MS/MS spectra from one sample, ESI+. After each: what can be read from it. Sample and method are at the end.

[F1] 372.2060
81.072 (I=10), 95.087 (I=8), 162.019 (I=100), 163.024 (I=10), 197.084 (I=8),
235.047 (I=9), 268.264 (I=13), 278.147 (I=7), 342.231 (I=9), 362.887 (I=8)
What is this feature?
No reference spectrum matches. No formula scored well. By mass alone: 95.087 C7H11+, 81.072 C6H9+. Elutes at 5.6 min.

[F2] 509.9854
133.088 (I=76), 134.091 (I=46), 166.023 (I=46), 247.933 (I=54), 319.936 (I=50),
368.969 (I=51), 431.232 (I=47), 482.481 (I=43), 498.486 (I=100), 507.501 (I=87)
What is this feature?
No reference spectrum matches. No formula scored well. Losses from the precursor: C2H8NO4P to 368.969. By mass alone: 166.023 C6H4N3O3+. Elutes at 5.7 min.

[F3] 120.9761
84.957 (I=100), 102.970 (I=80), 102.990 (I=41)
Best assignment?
Likely inorganic or metal-containing ion. This scan alone may not settle the call. Elutes at 5.7 min.

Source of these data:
Organism: Homo sapiens
Instrument: maXis
Study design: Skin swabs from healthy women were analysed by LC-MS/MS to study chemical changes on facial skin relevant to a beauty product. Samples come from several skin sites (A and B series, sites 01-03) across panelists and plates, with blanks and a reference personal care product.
Sample metadata: material: facial skin swab; extract: ethanol-water 1:1; method: C18 reverse phase, ESI positive, maXis; clinical group: healthy
Title: Shiseido skin samples
